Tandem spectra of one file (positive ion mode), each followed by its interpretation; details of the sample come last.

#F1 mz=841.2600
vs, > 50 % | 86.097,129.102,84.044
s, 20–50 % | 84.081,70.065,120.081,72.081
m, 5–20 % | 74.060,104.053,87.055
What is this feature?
By mass alone: 129.102 C6H13N2O+, 120.081 C8H10N+, 87.055 C3H7N2O+, 86.097 C5H12N+, 84.081 C5H10N+, 84.044 C4H6NO+, 74.060 C3H8NO+, 72.081 C4H10N+, 70.065 C4H8N+. Retention 5.6 min.

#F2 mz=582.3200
vs, > 50 % | 104.107 [C5H14NO+],184.073 [C5H15NO4P+]
s, 20–50 % | 86.096 [C5H12N+]
m, 5–20 % | 125.000 [C2H6O4P+]
What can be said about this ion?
Best ion formula, uncertain: C30H49NO8P+. Class: Glycerophospholipids. Retention 5.6 min.

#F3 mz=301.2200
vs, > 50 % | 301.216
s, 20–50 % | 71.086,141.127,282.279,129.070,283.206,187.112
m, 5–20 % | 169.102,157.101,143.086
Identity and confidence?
By mass alone: 71.086 C5H11+. Retention 5.7 min.

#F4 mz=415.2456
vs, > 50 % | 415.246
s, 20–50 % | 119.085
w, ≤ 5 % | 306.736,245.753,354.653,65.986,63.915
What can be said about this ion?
By mass alone: 119.085 C9H11+. Ranked ion formulas (unconfirmed): C18H40O8P+ 0.14. Retention 5.7 min.

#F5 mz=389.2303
vs, > 50 % | 389.230 [C21H34NaO5+ (precursor)]
m, 5–20 % | 250.117,221.116 [C13H17O3+]
w, ≤ 5 % | 219.100 [C11H16NaO3+],259.130 [C14H20NaO3+],179.067 [C8H12NaO3+],79.054 [C6H7+],181.084 [C8H14NaO3+],123.081 [C8H11O+],93.069 [C7H9+]
What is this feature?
Best ion formula, uncertain: C21H34NaO5+. Another ion of the same compound would help confirm this. Retention 5.8 min.

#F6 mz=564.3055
vs, > 50 % | 104.107 [C5H14NO+]
s, 20–50 % | 505.234 [C25H39NaO7P+ (loss of C3H9N)]
m, 5–20 % | 86.097 [C5H12N+],146.982 [C2H5NaO4P+]
What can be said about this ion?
A weak lead: LPC 20:5, C28H48NO7P, [M+Na]+. Retention 5.8 min.

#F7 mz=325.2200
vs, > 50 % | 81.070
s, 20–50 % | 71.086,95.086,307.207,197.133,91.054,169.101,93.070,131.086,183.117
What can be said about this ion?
Ranked ion formulas (unconfirmed): C19H33O2S+ 0.74. If C19H33O2S+: assigned ions: 169.101 C13H13+, 131.086 C10H11+, 95.086 C7H11+, 93.070 C7H9+, 91.054 C7H7+, 81.070 C6H9+, 71.086 C5H11+. Retention 5.8 min.

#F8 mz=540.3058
vs, > 50 % | 104.107 [C5H14NO+]
s, 20–50 % | 481.233 [C23H39NaO7P+ (loss of C3H9N)],146.982 [C2H5NaO4P+]
m, 5–20 % | 86.096 [C5H12N+],184.073
Annotation?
Ion C26H48NNaO7P+, likely [M+Na]+ of C26H48NO7P; structure open. Class: Glycerophospholipids. Retention 5.8 min.

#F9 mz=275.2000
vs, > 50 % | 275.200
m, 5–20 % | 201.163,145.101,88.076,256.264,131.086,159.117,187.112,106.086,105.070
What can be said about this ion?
By mass alone: 159.117 C12H15+, 145.101 C11H13+, 131.086 C10H11+, 105.070 C8H9+. Retention 5.8 min.

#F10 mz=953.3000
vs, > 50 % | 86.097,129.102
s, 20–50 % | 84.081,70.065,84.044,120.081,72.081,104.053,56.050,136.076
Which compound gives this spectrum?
By mass alone: 136.076 C8H10NO+, 129.102 C6H13N2O+, 120.081 C8H10N+, 86.097 C5H12N+, 84.081 C5H10N+, 84.044 C4H6NO+, 72.081 C4H10N+, 70.065 C4H8N+, 56.050 C3H6N+. Retention 5.8 min.

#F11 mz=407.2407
vs, > 50 % | 407.240 [C21H36NaO6+ (precursor)]
s, 20–50 % | 389.231 [C21H34NaO5+ (loss of H2O)],345.241 [C20H34NaO3+ (loss of CH2O3)]
w, ≤ 5 % | 184.074 [C9H12O4+•],333.150,127.896,247.934,145.875,53.003 [C3HO+]
Best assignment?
Best ion formula, uncertain: C21H36NaO6+. Retention 5.8 min.

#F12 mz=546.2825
vs, > 50 % | 361.274 [C23H37O3+]
s, 20–50 % | 91.054 [C7H7+],67.055 [C5H7+],95.086 [C7H11+],119.086 [C9H11+],81.070 [C6H9+],93.070 [C7H9+],79.054 [C6H7+],133.101 [C10H13+],105.070 [C8H9+]
Which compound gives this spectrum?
A weak lead: LPS 20:4, C26H44NO9P, [M+H]+. Retention 5.9 min.

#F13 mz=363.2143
vs, > 50 % | 363.215 [C19H32NaO5+ (precursor)]
s, 20–50 % | 237.110 [C11H18NaO4+],235.131 [C12H20NaO3+]
w, ≤ 5 % | 238.113,67.055 [C5H7+],236.134,91.054 [C7H7+]
Annotation?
Ion C19H32NaO5+, likely [M+Na]+ of C19H32O5; structure open. Retention 5.9 min.

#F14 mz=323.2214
vs, > 50 % | 291.195 [C18H27O3+ (loss of CH4O)]
s, 20–50 % | 323.222 [C19H31O4+ (precursor)]
m, 5–20 % | 245.190 [C17H25O+ (loss of C2H6O3)],273.185 [C18H25O2+ (loss of CH6O2)],111.081 [C7H11O+],111.044 [C6H7O2+],71.086 [C5H11+],179.107 [C11H15O2+],263.200 [C17H27O2+ (loss of C2H4O2)],137.096 [C9H13O+]
Best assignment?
Ion C19H31O4+, likely [M+H]+ of C19H30O4; structure open. Retention 5.9 min.

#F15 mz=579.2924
vs, > 50 % | 155.010 [C3H8O5P+]
s, 20–50 % | 337.274 [C21H37O3+],98.984 [H4O4P+],95.086 [C7H11+],81.070 [C6H9+]
m, 5–20 % | 109.101 [C8H13+],67.055 [C5H7+],263.237 [C18H31O+],123.117 [C9H15+],121.101 [C9H13+]
What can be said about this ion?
Best ion formula, uncertain: C27H48O11P+. Retention 5.9 min.

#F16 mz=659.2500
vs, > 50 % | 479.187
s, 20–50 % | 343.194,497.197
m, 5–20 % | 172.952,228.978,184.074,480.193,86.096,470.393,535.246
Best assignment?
Precursor loses C6H10O5 to 497.197, C6H12O6 to 479.187. By mass alone: 86.096 C5H12N+. Retention 5.9 min.

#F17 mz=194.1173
vs, > 50 % | 194.118 [C11H16NO2+ (precursor)],135.044 [C8H7O2+ (loss of C3H9N)]
m, 5–20 % | 58.066 [C3H8N+]
w, ≤ 5 % | 107.049 [C7H7O+ (loss of C4H9NO)]
Which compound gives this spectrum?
[M]+ of C11H16NO2; best candidate, uncertain: (4-carboxyphenyl)methyl-trimethylazanium, C[N+](C)(C)Cc1ccc(C(=O)O)cc1. Retention 5.9 min.
Ranked candidates for C11H16NO2 [M]+: (4-carboxyphenyl)methyl-trimethylazanium, C[N+](C)(C)Cc1ccc(C(=O)O)cc1: 0.58 | (3-carboxyphenyl)methyl-trimethylazanium, C[N+](C)(C)Cc1cccc(C(=O)O)c1: 0.06 | other: 0.36

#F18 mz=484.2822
vs, > 50 % | 184.073,104.107 [C5H14NO+]
s, 20–50 % | 105.110,185.078,146.982 [C2H5NaO4P+]
m, 5–20 % | 86.097 [C5H12N+],81.070 [C6H9+],155.011,60.081 [C3H10N+]
w, ≤ 5 % | 98.984
Identity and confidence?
Best ion formula, uncertain: C23H44NNaO6P+. This scan alone may not settle the call. Retention 6.0 min.

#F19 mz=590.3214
vs, > 50 % | 146.982 [C2H5NaO4P+]
s, 20–50 % | 86.097 [C5H12N+],531.248 [C27H41NaO7P+ (loss of C3H9N)],407.256
m, 5–20 % | 385.273,67.054 [C5H7+],104.107 [C5H14NO+],93.070 [C7H9+],79.054 [C6H7+],91.054 [C7H7+]
What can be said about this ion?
A weak lead: LPC 22:6, C30H50NO7P, [M+Na]+. Retention 6.0 min.

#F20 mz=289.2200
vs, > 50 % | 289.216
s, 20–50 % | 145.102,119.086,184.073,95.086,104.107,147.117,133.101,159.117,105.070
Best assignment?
By mass alone: 104.107 C5H14NO+. Retention 6.0 min.

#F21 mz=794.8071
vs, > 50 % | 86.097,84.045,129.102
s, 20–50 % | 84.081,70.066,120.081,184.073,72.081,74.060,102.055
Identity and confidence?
By mass alone: 120.081 C8H10N+, 102.055 C4H8NO2+, 86.097 C5H12N+, 84.081 C5H10N+, 84.045 C4H6NO+, 74.060 C3H8NO+, 72.081 C4H10N+, 70.066 C4H8N+. Retention 6.0 min.

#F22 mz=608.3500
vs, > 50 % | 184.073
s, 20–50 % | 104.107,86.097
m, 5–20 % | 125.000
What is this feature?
By mass alone: 104.107 C5H14NO+, 86.097 C5H12N+. Retention 6.0 min.

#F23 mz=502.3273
vs, > 50 % | 86.097 [C5H12N+],502.329 [C26H49NO6P+ (precursor)]
s, 20–50 % | 163.016 [C5H8O4P+],125.000 [C2H6O4P+]
m, 5–20 % | 443.256 [C23H40O6P+ (loss of C3H9N)],184.074 [C5H15NO4P+],71.073,95.086 [C7H11+],81.070 [C6H9+],67.055 [C5H7+]
Identity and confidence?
Ion C26H49NO6P+, likely [M+H]+ of C26H48NO6P; structure open. Class: Glycerophospholipids. Retention 6.1 min.

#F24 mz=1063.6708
vs, > 50 % | 104.107 [C5H14NO+],184.073 [C5H15NO4P+]
m, 5–20 % | 86.097 [C5H12N+],520.340,544.339
w, ≤ 5 % | 105.110,60.081 [C3H10N+],125.000 [C2H6O4P+]
Annotation?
A weak lead: LPC 19:3, C27H50NO7P, [2M+H]+. Another ion of the same compound would help confirm this. Retention 6.1 min.

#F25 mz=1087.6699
vs, > 50 % | 104.107 [C5H14NO+],184.073 [C5H15NO4P+]
m, 5–20 % | 86.096 [C5H12N+],105.110,544.338,520.339
w, ≤ 5 % | 146.982,568.338
Which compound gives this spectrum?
Best ion formula, uncertain: C56H101N2O14P2+. Retention 6.1 min.

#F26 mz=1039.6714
vs, > 50 % | 184.073 [C5H15NO4P+],104.107 [C5H14NO+]
s, 20–50 % | 520.340
m, 5–20 % | 86.097 [C5H12N+],502.331,60.081 [C3H10N+]
w, ≤ 5 % | 125.000 [C2H6O4P+]
Which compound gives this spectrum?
Best ion formula, uncertain: C52H101N2O14P2+. Class: Glycerophospholipids. Retention 6.1 min.

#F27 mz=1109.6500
vs, > 50 % | 104.107 [C5H14NO+]
m, 5–20 % | 86.097 [C5H12N+],146.982 [C2H5NaO4P+],507.249,483.247,531.249
w, ≤ 5 % | 566.323
What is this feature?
Best ion formula, uncertain: C56H100N2NaO14P2+. Retention 6.1 min.

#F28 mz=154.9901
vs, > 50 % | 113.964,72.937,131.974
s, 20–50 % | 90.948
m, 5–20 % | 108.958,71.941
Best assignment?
Likely inorganic or metal-containing ion. Retention 6.1 min.

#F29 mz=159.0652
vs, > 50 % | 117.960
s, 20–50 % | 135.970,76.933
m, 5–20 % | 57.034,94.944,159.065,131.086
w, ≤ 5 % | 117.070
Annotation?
Likely inorganic or metal-containing ion. Retention 6.1 min.

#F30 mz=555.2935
vs, > 50 % | 155.011 [C3H8O5P+]
s, 20–50 % | 313.273 [C19H37O3+],98.984 [H4O4P+]
m, 5–20 % | 57.070 [C4H9+],95.085 [C7H11+],71.086 [C5H11+],83.086 [C6H11+],85.101 [C6H13+]
w, ≤ 5 % | 109.101 [C8H13+],239.237 [C16H31O+]
Which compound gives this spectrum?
Likely the lipid LPI 16:0 (C25H49O12P, [M+H-H2O]+). Retention 6.1 min.

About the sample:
Source: Mus musculus
Acquired on: Q Exactive
Preparation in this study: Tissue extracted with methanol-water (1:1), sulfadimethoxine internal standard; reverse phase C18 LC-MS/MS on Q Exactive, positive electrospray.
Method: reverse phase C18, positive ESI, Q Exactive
Extract: methanol-water (1:1)
Project: ABX 3D Mouse Plates 1-16
Tags: 3DMouse
Repository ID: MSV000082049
